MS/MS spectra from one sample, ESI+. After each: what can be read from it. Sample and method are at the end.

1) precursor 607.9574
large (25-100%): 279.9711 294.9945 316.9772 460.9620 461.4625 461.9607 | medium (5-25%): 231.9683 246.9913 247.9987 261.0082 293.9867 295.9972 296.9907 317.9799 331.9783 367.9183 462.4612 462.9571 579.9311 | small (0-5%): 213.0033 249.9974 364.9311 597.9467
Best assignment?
Reads as inorganic or metal-containing ion. Confidence 0.80. tR 593 s.

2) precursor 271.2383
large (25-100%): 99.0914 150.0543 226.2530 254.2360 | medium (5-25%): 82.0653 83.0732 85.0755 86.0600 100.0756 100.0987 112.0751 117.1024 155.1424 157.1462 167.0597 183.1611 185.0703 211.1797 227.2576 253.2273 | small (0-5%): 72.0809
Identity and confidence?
Best ion formula, uncertain: C15H31N2O2+. Much of the strong signal is not assigned to this ion. tR 638 s.

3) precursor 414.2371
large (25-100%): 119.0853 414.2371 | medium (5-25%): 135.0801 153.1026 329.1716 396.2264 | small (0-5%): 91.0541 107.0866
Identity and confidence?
C21H33N3NaO4+; most likely C21H33N3O4 as [M+Na]+. No structure assigned. Likely class: Benzene and substituted derivatives. Another ion of the same compound would help confirm this. Confidence 0.84. tR 642 s.
Peak formulas, by exact mass: m/z 91.0541 C7H7+ | m/z 119.0853 C9H11+ | m/z 135.0801 C9H11O+ | m/z 153.1026 C8H13N2O+ | m/z 329.1716 C18H26NaO4+ | m/z 396.2264 C21H31N3NaO3+ | m/z 414.2371 C21H33N3NaO4+ precursor

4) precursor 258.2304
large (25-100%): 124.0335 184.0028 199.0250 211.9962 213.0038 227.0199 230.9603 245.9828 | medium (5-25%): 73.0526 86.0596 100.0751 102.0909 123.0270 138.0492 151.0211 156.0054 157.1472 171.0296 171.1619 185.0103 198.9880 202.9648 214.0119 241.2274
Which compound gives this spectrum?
Formula: undetermined. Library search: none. tR 632 s.

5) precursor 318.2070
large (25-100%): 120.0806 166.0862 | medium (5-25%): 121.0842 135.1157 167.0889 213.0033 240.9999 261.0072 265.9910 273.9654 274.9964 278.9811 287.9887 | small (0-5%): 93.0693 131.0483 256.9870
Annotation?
Best ion formula, uncertain: C19H28NO3+. This spectrum alone may not be enough to confirm it. Confidence 0.69. tR 632 s.
Peak formulas, by exact mass: m/z 93.0693 C7H9+ | m/z 120.0806 C8H10N+ | m/z 131.0483 C9H7O+ | m/z 135.1157 C10H15+ | m/z 166.0862 C9H12NO2+

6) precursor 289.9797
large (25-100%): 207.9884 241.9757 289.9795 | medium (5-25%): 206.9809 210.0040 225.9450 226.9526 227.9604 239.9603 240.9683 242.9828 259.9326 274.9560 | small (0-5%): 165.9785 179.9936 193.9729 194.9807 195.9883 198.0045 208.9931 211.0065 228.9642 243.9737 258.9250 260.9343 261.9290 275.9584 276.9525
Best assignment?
Reads as inorganic or metal-containing ion. Confidence 0.80. tR 594 s.

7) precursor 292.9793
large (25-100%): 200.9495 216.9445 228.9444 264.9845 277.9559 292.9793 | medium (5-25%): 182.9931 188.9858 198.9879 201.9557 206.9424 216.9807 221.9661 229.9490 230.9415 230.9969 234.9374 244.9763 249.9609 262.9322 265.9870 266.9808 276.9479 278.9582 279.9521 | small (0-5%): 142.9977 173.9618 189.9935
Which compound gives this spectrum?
Reads as inorganic or metal-containing ion. Confidence 0.80. tR 635 s.

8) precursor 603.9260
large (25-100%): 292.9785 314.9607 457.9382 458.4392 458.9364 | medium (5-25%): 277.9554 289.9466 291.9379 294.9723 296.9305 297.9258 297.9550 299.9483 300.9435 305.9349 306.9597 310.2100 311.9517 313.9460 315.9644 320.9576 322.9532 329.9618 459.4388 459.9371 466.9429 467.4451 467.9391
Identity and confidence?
Reads as inorganic or metal-containing ion. Confidence 0.80. tR 638 s.

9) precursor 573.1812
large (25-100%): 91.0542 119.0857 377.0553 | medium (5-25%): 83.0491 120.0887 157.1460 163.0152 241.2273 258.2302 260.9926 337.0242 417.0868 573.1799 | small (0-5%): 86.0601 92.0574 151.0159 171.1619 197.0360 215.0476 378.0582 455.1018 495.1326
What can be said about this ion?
Low-mass fragments fit 119.0857 C9H11+, 91.0542 C7H7+, 83.0491 C5H7O+. Formula: undetermined. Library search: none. tR 610 s.

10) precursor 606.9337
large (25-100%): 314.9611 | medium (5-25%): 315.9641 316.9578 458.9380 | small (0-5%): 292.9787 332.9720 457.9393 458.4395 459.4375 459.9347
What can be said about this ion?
Reads as inorganic or metal-containing ion. Confidence 0.80. tR 638 s.

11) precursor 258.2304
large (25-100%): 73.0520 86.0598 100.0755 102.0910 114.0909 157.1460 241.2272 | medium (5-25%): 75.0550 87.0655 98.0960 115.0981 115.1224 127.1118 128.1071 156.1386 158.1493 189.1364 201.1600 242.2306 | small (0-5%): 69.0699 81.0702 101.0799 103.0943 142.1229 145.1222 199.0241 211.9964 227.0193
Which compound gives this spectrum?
Low-mass fragments fit 75.0550 C2H7N2O+. Formula: undetermined. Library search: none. tR 602 s.

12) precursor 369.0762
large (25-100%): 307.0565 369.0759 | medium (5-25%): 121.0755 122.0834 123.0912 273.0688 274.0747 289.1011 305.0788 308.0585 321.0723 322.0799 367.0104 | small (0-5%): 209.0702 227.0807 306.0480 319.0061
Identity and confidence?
Mass differences fit CH4S to 321.0723. Low-mass fragments fit 123.0912 C7H11N2+, 121.0755 C7H9N2+. Tentative formulas, best first: C15H17N2O7S+, score 0.37. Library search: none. tR 597 s.

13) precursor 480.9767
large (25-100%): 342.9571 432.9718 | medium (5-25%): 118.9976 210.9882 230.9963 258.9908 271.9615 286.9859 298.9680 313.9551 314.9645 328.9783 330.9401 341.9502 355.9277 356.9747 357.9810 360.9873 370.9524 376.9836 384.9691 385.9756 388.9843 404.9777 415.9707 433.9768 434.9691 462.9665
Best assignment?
Reads as inorganic or metal-containing ion. Confidence 0.80. tR 661 s.

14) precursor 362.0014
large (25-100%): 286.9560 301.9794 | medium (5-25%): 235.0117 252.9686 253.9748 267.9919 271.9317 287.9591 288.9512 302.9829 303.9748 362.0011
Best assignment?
Reads as inorganic or metal-containing ion. Confidence 0.80. tR 652 s.

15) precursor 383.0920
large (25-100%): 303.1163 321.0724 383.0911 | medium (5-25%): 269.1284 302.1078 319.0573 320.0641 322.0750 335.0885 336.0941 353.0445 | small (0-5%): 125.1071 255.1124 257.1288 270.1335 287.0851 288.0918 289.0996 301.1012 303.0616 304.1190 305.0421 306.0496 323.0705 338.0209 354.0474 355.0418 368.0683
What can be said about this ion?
Mass differences fit CH4S to 335.0885. Low-mass fragments fit 125.1071 C7H13N2+. Formula: undetermined. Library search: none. tR 613 s.

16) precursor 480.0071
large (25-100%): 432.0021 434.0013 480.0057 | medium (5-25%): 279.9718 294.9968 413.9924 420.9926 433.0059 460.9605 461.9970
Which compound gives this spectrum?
Reads as metal adduct ion. Confidence 0.61. tR 598 s.

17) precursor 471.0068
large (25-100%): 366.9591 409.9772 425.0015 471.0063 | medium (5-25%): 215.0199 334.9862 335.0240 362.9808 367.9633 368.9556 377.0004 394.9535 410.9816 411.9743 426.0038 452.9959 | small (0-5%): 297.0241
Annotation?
Reads as inorganic or metal-containing ion. Confidence 0.80. tR 645 s.

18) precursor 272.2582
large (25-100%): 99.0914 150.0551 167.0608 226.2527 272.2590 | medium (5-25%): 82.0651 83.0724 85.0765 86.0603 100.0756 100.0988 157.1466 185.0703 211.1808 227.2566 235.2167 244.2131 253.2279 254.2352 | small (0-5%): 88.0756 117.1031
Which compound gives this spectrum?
C16H34NO2+; most likely C16H33NO2 as [M+H]+. No structure assigned. Much of the strong signal is not assigned to this ion. tR 637 s.

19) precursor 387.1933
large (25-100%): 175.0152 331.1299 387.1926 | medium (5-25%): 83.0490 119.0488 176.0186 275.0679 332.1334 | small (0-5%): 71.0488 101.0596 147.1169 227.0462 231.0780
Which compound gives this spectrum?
Best ion formula, uncertain: C19H32O6P+. Confidence 0.66. tR 595 s.
Peak formulas, by exact mass: m/z 83.0490 C5H7O+ | m/z 119.0488 C8H7O+ | m/z 147.1169 C11H15+ | m/z 175.0152 C6H8O4P+ | m/z 227.0462 C10H12O4P+ | m/z 231.0780 C10H16O4P+ | m/z 275.0679 C11H16O6P+ | m/z 331.1299 C15H24O6P+ | m/z 387.1926 C19H32O6P+ precursor
Ranked candidates for C19H31O6P [M+H]+: CC(C)(C)c1ccc(OP2(=O)OCC(CO)(CO)CO2)c(C(C)(C)C)c1 (in silico), p=18% | none of these, p=82%

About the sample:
Sample origin: Burkholderia
Acquired on: impact
Strain: Burkholderia cenocepacia K56-2
Extract: ethyl acetate
Genotype: hmgA variant
Medium: LB
Title: Burkholderia trimethoprim LB
Accession: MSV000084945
